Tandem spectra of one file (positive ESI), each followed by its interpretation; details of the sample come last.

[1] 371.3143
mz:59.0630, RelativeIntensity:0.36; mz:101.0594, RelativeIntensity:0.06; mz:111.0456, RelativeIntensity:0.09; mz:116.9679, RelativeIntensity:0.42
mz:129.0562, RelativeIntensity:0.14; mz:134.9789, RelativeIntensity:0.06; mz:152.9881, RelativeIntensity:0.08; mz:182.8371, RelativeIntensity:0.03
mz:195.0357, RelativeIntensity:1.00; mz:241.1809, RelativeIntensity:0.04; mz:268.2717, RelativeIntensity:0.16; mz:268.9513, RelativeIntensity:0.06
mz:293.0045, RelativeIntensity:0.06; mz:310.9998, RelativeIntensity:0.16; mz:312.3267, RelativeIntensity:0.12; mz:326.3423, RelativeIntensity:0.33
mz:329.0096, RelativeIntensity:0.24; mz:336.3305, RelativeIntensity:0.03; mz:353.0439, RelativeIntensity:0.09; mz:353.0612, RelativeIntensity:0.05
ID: Ion formula C22H43O4+; adduct and structure open. A better scan would help confirm this. Much of the strong signal is not assigned to this ion. RT = 4.3 min

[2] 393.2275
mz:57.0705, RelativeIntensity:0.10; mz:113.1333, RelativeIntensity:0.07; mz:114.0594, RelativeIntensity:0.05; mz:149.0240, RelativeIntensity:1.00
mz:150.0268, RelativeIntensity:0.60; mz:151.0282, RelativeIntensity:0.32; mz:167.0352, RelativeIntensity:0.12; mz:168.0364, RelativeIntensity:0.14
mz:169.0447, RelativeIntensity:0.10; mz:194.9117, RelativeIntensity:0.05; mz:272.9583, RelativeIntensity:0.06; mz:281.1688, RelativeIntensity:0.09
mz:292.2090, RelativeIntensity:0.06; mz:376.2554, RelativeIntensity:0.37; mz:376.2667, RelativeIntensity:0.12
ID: Low-mass fragments fit 113.1333 C8H17+, 57.0705 C4H9+. RT = 4.3 min

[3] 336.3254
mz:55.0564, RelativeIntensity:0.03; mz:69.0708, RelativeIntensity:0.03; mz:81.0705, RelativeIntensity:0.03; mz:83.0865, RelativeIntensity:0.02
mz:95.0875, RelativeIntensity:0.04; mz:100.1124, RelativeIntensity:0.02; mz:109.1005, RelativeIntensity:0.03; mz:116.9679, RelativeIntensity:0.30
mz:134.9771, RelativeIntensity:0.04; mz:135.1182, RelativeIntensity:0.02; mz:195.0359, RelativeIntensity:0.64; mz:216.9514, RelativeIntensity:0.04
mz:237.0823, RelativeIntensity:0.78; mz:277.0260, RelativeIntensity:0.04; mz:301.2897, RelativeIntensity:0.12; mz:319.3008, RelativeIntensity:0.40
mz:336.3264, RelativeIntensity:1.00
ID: Tentative composition C22H42NO+. RT = 4.4 min

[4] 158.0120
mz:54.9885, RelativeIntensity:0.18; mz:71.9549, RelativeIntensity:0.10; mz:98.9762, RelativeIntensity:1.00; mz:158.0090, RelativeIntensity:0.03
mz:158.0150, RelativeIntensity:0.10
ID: Likely inorganic or metal-containing ion. RT = 4.4 min

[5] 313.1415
mz:91.0550, RelativeIntensity:0.75, ion:C7H7+; mz:118.0860, RelativeIntensity:0.32; mz:119.0872, RelativeIntensity:0.12; mz:121.1034, RelativeIntensity:0.03
mz:145.1756, RelativeIntensity:0.08; mz:149.0242, RelativeIntensity:1.00, ion:C8H5O3+; mz:205.0870, RelativeIntensity:0.42, ion:C12H13O3+; mz:296.2190, RelativeIntensity:0.10
ID: [M+H]+ of C19H20O4; probably Benzyl butyl phthalate, CCCCOC(=O)c1ccccc1C(=O)OCc1ccccc1 or a near isomer. Class: Benzene and substituted derivatives. RT = 4.4 min.
Structure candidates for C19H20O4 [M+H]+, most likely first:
- Benzyl butyl phthalate, CCCCOC(=O)c1ccccc1C(=O)OCc1ccccc1 (0.43)
- not listed (0.57)

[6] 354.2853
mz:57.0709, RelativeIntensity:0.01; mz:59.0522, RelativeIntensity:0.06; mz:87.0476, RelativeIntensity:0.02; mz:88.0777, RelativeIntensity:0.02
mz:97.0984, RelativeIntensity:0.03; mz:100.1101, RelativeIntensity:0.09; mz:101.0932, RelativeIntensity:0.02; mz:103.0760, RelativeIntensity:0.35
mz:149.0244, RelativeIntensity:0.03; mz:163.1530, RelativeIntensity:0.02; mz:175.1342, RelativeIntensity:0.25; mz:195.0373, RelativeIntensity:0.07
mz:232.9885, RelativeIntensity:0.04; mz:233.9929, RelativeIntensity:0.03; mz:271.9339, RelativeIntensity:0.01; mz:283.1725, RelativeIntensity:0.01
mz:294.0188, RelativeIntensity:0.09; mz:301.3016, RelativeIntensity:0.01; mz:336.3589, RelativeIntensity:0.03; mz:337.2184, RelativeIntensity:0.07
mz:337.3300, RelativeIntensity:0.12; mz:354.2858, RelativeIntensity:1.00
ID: Tentative composition C17H40NO6+. A better scan would help confirm this. RT = 4.4 min

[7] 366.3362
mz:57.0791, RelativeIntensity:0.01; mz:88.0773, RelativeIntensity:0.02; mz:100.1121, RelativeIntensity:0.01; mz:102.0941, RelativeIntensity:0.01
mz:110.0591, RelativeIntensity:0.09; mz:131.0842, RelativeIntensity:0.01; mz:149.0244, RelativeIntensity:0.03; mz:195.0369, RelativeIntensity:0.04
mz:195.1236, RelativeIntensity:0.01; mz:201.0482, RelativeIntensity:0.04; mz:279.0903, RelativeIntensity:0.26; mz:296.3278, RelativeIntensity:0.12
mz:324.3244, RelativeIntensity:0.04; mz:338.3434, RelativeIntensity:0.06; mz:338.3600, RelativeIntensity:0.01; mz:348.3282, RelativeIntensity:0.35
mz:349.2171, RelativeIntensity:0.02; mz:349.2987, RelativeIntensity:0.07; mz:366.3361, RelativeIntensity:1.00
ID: Neutral losses: H2O to 348.3282, CO to 338.3434. RT = 4.4 min

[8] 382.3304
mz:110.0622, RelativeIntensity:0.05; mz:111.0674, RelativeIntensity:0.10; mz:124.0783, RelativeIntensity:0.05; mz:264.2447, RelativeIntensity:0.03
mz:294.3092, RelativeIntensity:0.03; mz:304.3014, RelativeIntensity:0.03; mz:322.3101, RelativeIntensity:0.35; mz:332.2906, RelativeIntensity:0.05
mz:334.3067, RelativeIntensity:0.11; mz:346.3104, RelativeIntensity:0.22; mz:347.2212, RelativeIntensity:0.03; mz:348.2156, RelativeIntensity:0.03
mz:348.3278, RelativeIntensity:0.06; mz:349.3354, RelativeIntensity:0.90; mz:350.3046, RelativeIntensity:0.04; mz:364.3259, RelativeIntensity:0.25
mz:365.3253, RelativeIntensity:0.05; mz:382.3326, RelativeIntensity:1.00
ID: C23H44NO3+; most likely C23H43NO3 as [M+H]+. No structure assigned. RT = 4.4 min

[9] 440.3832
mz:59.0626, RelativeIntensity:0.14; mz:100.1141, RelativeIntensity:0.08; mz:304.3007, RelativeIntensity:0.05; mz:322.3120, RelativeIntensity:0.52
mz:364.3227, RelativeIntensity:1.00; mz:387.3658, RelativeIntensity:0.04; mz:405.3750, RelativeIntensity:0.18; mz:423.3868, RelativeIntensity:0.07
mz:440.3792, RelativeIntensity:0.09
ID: Candidate ion formulas, none certain: C25H50N3O3+ (score 0.22, explains 40%). RT = 4.4 min

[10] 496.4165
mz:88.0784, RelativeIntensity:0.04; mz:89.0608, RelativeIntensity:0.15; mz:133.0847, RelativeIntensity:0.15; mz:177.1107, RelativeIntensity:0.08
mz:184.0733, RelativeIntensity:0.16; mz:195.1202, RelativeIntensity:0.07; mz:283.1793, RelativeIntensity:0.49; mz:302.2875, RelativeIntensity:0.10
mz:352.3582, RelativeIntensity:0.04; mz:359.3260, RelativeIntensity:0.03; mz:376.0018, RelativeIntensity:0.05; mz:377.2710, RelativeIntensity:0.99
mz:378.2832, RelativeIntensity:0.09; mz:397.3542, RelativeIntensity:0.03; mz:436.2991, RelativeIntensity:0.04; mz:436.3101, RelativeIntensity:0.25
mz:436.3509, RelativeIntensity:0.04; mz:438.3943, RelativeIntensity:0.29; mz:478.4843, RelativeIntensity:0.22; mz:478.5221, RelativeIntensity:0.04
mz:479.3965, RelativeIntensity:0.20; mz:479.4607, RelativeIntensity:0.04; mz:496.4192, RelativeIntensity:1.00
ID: Tentative composition C26H58NO7+. The call may need more than this one scan. RT = 4.4 min

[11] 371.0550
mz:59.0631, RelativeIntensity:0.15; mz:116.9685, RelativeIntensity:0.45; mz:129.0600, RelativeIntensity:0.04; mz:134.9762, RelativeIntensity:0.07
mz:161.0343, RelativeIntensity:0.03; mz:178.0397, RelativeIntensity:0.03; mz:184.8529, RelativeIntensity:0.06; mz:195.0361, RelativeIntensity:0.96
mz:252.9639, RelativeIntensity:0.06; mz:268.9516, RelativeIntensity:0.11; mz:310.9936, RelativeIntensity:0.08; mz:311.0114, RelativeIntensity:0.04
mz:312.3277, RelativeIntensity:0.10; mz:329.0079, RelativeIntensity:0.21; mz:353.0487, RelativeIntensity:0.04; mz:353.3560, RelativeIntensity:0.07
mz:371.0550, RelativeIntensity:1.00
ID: Likely metal adduct ion. RT = 4.5 min

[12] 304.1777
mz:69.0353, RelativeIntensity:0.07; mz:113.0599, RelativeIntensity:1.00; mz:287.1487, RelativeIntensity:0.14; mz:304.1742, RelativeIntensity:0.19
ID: No annotation. RT = 4.5 min

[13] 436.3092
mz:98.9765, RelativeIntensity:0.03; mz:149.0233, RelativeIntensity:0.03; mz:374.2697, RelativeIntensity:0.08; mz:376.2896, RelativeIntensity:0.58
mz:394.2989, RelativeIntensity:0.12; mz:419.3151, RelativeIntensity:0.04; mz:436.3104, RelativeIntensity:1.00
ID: Neutral losses: C2H2O to 394.2989, C2H4O2 to 376.2896. RT = 4.6 min

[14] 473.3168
mz:195.0360, RelativeIntensity:0.11; mz:237.0845, RelativeIntensity:0.04; mz:249.0679, RelativeIntensity:0.22, ion:C13H14O3P+; mz:279.0927, RelativeIntensity:0.08
mz:305.1314, RelativeIntensity:0.38, ion:C17H22O3P+; mz:361.1939, RelativeIntensity:1.00, ion:C21H30O3P+; mz:417.2560, RelativeIntensity:0.56, ion:C25H38O3P+; mz:473.3186, RelativeIntensity:1.00, ion:precursor
ID: C29H46O3P+; most likely C29H45O3P as [M+H]+. No structure assigned. Class: Benzene and substituted derivatives. RT = 4.7 min.
Structure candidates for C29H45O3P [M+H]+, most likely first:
- bis(2,4-ditert-butylphenyl) methyl phosphite, COP(Oc1ccc(C(C)(C)C)cc1C(C)(C)C)Oc1ccc(C(C)(C)C)cc1C(C)(C)C (0.23)
- CC(C)(C)c1ccc(OP(C)(=O)Oc2ccc(C(C)(C)C)cc2C(C)(C)C)c(C(C)(C)C)c1 (0.21)
- not listed (0.56)

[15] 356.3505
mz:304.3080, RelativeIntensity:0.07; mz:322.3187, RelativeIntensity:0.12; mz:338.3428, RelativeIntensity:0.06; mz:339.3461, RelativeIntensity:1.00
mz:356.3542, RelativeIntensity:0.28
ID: Tentative composition C22H46NO2+. Much of the strong signal is not assigned to this ion. RT = 4.7 min

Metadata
Sample origin: Homo sapiens
Strain: Huh-7
Material: cultured liver cells
Method: positive mode QTOF
Dataset: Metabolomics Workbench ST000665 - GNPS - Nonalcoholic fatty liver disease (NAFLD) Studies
Keywords: Metabolomics Workbench, ST000665, MS analysis
